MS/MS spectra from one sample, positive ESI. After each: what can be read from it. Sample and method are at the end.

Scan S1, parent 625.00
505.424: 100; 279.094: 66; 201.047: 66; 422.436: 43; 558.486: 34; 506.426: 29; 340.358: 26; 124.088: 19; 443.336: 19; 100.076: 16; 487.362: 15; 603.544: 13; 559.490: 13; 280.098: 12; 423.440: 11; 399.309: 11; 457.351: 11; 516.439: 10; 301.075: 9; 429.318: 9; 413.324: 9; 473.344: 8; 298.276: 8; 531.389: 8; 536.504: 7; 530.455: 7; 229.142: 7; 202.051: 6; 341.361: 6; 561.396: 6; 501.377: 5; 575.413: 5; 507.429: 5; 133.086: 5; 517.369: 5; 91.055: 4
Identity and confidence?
Likely siloxane background ion. This scan alone may not settle the call. Observed at 14.6 min.

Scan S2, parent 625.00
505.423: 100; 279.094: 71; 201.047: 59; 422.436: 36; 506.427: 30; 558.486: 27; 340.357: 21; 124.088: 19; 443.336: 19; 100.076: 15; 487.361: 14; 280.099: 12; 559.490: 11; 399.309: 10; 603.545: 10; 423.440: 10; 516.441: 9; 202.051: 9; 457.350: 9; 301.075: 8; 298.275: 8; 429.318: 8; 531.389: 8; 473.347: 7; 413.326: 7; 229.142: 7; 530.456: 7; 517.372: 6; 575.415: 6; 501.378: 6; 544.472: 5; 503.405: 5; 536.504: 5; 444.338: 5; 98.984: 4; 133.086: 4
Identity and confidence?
Likely siloxane background ion. This scan alone may not settle the call. Observed at 14.6 min.

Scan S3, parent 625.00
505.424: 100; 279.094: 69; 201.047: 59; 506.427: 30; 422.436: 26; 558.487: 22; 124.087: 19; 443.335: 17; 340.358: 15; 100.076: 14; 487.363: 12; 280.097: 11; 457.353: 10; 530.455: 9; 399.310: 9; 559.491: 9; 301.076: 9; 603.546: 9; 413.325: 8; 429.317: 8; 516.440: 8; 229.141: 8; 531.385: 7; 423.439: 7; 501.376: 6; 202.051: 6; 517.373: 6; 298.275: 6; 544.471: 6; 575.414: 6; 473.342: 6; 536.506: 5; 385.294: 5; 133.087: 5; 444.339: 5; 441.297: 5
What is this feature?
Likely siloxane background ion. This scan alone may not settle the call. Observed at 14.6 min.

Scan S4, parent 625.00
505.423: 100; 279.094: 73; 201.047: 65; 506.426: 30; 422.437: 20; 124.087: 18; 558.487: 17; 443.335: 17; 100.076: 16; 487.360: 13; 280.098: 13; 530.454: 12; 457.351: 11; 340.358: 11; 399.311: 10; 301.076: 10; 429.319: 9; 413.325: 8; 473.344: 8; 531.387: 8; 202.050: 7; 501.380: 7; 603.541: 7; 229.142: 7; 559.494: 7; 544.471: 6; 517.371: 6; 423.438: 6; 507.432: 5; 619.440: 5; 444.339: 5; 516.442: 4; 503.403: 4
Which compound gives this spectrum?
Likely siloxane background ion. This scan alone may not settle the call. Observed at 14.6 min.

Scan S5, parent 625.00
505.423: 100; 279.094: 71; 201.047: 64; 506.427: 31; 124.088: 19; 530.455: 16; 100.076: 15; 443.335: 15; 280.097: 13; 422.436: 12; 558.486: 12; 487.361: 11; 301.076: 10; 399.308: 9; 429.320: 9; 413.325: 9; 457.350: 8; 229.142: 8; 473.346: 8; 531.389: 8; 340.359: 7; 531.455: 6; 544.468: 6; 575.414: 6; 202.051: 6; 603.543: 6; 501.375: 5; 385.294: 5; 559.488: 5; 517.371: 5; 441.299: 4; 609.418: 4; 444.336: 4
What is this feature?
Likely siloxane background ion. This scan alone may not settle the call. Observed at 14.6 min.

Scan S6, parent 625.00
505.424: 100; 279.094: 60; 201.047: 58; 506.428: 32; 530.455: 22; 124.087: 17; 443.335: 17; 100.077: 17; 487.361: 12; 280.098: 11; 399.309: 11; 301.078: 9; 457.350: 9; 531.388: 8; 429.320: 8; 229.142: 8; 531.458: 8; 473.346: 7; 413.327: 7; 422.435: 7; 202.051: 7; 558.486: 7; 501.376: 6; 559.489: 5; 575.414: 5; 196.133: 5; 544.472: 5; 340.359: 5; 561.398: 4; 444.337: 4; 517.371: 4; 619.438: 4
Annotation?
Likely siloxane background ion. This scan alone may not settle the call. Observed at 14.6 min.

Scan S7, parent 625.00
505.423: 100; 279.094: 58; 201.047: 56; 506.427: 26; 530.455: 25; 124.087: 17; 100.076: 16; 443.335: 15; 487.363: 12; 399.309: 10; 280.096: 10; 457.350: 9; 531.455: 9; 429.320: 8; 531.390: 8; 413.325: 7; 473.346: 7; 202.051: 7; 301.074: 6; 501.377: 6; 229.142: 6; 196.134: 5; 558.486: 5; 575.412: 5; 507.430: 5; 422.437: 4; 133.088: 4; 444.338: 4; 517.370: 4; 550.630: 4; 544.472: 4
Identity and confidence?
Likely siloxane background ion. This scan alone may not settle the call. Observed at 14.6 min.

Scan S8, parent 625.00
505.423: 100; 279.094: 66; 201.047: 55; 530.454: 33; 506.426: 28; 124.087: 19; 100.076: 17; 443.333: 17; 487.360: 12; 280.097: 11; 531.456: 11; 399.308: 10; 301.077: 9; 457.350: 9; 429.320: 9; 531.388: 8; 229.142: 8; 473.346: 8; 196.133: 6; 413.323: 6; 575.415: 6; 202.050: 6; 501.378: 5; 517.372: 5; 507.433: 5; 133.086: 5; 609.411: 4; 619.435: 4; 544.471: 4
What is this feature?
Likely siloxane background ion. This scan alone may not settle the call. Observed at 14.6 min.

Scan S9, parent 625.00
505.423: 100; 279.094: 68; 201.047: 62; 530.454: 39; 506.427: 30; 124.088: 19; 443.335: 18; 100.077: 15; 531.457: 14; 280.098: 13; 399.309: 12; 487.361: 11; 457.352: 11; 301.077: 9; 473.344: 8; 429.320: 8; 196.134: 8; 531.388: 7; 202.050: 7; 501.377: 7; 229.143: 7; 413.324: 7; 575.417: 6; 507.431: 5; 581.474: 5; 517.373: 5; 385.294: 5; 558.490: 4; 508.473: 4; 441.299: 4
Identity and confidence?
Likely siloxane background ion. This scan alone may not settle the call. Observed at 14.6 min.

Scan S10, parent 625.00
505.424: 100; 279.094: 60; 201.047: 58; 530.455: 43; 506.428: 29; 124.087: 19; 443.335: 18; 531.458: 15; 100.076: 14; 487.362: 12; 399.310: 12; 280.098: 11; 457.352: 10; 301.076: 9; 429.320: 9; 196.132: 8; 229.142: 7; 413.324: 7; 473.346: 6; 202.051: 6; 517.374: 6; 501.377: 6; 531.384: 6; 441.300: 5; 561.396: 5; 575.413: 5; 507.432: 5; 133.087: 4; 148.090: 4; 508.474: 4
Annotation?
Likely siloxane background ion. This scan alone may not settle the call. Observed at 14.6 min.

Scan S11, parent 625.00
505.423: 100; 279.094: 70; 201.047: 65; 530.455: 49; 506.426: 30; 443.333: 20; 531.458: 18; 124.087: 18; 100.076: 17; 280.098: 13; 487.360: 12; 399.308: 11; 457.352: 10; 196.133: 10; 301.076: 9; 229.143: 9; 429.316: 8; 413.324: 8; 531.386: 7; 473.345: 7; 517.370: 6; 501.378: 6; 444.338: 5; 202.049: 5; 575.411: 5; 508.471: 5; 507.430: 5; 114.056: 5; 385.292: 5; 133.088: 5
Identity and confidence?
Likely siloxane background ion. This scan alone may not settle the call. Observed at 14.6 min.

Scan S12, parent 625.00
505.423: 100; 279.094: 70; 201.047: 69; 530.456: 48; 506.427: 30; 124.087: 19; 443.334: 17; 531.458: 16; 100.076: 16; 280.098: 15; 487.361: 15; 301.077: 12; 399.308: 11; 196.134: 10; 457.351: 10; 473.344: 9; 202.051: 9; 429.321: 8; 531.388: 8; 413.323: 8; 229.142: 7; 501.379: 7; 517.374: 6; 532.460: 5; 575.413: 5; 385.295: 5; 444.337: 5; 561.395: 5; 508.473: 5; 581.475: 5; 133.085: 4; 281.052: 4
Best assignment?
Likely siloxane background ion. This scan alone may not settle the call. Observed at 14.6 min.

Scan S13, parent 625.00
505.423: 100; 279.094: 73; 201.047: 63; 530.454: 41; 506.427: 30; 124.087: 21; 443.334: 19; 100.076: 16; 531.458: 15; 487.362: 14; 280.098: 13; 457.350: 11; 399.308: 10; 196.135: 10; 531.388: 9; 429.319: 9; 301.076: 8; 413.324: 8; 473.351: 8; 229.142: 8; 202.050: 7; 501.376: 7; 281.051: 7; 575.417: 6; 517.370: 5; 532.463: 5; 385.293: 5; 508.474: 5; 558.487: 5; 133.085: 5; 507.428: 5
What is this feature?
Likely siloxane background ion. This scan alone may not settle the call. Observed at 14.6 min.

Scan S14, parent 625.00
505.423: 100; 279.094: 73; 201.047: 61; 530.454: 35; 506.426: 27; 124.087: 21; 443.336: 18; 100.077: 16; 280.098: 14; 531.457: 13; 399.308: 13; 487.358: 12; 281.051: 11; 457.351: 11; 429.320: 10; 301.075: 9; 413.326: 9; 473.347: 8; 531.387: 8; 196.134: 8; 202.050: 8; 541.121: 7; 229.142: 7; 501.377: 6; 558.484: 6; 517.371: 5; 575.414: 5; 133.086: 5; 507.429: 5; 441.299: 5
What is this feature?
Likely siloxane background ion. This scan alone may not settle the call. Observed at 14.6 min.

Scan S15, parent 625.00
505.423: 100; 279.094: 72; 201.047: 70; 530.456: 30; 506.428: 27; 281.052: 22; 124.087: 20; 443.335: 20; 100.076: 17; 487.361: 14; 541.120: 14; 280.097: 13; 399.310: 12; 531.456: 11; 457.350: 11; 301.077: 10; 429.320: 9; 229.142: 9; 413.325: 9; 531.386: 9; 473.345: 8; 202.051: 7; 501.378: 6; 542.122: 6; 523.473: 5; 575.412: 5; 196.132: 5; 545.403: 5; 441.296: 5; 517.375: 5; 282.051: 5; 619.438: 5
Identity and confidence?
Likely siloxane background ion. This scan alone may not settle the call. Observed at 14.6 min.

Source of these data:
Source given for the study: cover crops
Run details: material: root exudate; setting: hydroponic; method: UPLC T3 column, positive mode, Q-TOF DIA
Study: CoverCrop RootExudates LCMS/MS DIA
Keywords: cover crops, root exudates
MassIVE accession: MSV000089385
